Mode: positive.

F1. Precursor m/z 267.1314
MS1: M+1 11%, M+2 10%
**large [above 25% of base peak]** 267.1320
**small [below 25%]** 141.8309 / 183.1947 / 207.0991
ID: Ion formula C11H20N2NaO4+; adduct and structure open. This scan alone may not settle the call. Retention time: 25 s. Collision energy 40.

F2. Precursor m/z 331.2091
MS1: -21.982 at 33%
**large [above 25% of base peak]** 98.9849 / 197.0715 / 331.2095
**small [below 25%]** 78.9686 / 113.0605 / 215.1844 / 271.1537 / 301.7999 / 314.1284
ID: Ion formula C15H32NaO6+; adduct and structure open. Another ion of the same compound would help confirm this. Retention time: 27 s. Collision energy 40.

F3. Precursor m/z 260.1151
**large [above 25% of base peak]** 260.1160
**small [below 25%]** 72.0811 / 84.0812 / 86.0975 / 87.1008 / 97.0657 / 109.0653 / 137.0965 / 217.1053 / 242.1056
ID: Precursor loses H2O to 242.1056. Small ions: 137.0965 C9H13O+, 109.0653 C7H9O+, 97.0657 C6H9O+, 86.0975 C5H12N+, 84.0812 C5H10N+, 72.0811 C4H10N+. No formula scored well. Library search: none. Retention time: 27 s. Collision energy 40.

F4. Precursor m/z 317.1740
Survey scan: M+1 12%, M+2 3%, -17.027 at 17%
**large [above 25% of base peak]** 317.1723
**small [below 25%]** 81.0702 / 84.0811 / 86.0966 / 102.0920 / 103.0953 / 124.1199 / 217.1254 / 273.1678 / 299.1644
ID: Precursor loses H2O to 299.1644. Small ions: 102.0920 C5H12NO+, 86.0966 C5H12N+, 84.0811 C5H10N+, 81.0702 C6H9+. No formula scored well. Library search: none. Retention time: 29 s. Collision energy 40.

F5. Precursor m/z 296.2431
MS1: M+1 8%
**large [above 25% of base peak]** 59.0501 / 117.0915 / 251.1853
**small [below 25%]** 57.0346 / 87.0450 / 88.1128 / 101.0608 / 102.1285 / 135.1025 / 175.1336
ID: Ion C14H34NO5+, likely [M+NH4]+ of C14H30O5; structure open. Retention time: 30 s. Collision energy 40.
Ranked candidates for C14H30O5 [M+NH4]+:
CCOCC(C)OCC(C)OCC(C)OCC(C)O: 27%
2-[2-[2-(2-ethoxypropoxy)propoxy]propoxy]propan-1-ol, CCOC(C)COC(C)COC(C)COC(C)CO: 8%
CCOCCCOCCCOCCCOCCCO (in silico): 3%
none of these: 62%
Peak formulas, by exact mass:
57.0346 C3H5O+
59.0501 C3H7O+
87.0450 C4H7O2+
117.0915 C6H13O2+ (C8H21NO3 lost)

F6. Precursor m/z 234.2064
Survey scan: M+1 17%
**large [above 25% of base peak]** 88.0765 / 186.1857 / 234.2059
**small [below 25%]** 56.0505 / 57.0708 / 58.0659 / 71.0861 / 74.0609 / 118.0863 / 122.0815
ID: Small ions: 122.0815 C4H12NO3+, 88.0765 C4H10NO+, 74.0609 C3H8NO+, 71.0861 C5H11+, 58.0659 C3H8N+. No formula scored well. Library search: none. Retention time: 30 s. Collision energy 40.

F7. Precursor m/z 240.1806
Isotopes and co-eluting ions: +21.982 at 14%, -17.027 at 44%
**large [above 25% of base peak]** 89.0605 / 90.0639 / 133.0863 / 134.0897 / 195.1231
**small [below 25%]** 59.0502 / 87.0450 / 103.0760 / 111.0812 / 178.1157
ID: Likely 3,6,9,12-Tetraoxatetradecan-1-ol, CCOCCOCCOCCOCCO (C10H22O5, [M+NH4]+). Retention time: 30 s. Collision energy 40.
Ranked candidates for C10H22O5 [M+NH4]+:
3,6,9,12-Tetraoxatetradecan-1-ol, CCOCCOCCOCCOCCO: 73%
none of these: 27%
Peak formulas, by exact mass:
59.0502 C3H7O+ (C7H19NO4 lost)
87.0450 C4H7O2+ (C6H19NO3 lost)
89.0605 C4H9O2+ (C6H17NO3 lost)
103.0760 C5H11O2+ (C5H15NO3 lost)
111.0812 C7H11O+ (C3H15NO4 lost)
195.1231 C8H19O5+ (C2H7N lost)

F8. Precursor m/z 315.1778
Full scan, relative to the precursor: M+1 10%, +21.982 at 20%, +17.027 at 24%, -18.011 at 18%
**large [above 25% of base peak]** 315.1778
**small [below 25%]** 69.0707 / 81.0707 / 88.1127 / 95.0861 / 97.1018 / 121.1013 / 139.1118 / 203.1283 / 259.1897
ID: Small ions: 97.1018 C7H13+, 95.0861 C7H11+, 88.1127 C5H14N+, 81.0707 C6H9+, 69.0707 C5H9+. No formula scored well. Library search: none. Retention time: 33 s. Collision energy 40.

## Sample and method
Species: Homo sapiens
MS platform: Thermo Q Exactive HF hybrid Orbitrap
Time: 4 days
Treatment: mock infection (DMEM only)
Material: A549 cells
Strain: A549
Study: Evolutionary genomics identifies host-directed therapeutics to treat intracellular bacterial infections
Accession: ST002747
